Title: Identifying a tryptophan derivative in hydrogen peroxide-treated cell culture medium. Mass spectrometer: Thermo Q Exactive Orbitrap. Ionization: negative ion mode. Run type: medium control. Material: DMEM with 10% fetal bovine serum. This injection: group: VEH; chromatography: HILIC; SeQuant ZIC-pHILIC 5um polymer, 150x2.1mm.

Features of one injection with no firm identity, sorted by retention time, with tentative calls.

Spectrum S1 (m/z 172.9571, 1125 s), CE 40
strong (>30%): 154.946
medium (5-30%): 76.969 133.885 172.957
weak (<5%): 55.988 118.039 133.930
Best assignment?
Likely inorganic or metal-containing ion. (p = 0.65)

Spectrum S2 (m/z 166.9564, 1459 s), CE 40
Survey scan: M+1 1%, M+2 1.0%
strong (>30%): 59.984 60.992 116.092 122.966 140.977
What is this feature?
Likely inorganic or metal-containing ion. (p = 0.65)

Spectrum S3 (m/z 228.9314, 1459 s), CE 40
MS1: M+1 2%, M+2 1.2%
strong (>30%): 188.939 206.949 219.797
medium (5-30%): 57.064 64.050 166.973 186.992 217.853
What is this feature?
Likely inorganic or metal-containing ion. (p = 0.65)

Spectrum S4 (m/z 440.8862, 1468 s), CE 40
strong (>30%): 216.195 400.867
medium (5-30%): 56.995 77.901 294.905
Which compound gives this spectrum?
Likely inorganic or metal-containing ion. This scan alone may not settle the call. (p = 0.78) The spectrum may be mixed.

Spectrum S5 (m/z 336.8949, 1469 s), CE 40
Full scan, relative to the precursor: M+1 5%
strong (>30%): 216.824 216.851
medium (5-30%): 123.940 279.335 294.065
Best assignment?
Likely inorganic or metal-containing ion. (p = 0.65)

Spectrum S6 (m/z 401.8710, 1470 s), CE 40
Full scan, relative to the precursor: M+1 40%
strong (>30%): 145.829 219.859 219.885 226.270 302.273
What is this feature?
Likely inorganic or metal-containing ion. (p = 0.65)

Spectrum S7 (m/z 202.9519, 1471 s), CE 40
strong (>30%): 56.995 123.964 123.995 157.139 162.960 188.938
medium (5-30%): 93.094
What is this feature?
Likely inorganic or metal-containing ion. This scan alone may not settle the call. (p = 0.78)

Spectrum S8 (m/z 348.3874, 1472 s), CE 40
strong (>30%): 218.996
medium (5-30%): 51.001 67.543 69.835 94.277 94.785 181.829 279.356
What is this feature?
Likely multiply charged ion. Another ion of the same compound would help confirm this. (p = 0.90) The spectrum may be mixed.

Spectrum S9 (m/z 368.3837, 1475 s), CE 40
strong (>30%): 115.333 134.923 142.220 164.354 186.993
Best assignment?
Likely multiply charged ion. Another ion of the same compound would help confirm this. (p = 0.90) The spectrum may be mixed.

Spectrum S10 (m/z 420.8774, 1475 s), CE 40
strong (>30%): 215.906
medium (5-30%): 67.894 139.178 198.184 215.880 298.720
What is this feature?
Likely inorganic or metal-containing ion. (p = 0.65)

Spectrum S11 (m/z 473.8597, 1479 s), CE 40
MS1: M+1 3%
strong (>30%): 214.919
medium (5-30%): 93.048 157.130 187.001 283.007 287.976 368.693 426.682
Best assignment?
Likely inorganic or metal-containing ion. (p = 0.65)

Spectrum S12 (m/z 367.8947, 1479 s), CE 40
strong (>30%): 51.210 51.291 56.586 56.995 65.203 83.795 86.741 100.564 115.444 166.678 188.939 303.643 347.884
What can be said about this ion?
Likely inorganic or metal-containing ion. (p = 0.80) The spectrum may be mixed.

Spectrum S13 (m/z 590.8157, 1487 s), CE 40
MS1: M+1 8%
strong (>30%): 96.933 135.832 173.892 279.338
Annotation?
Likely inorganic or metal-containing ion. (p = 0.65)

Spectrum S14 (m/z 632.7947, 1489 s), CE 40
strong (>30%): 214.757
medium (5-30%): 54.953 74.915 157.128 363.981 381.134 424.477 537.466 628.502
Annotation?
Likely inorganic or metal-containing ion. (p = 0.65)

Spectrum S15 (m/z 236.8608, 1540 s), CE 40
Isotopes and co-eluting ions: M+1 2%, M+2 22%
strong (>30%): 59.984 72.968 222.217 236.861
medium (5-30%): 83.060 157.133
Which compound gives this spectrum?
Likely inorganic or metal-containing ion. This scan alone may not settle the call. (p = 0.78)
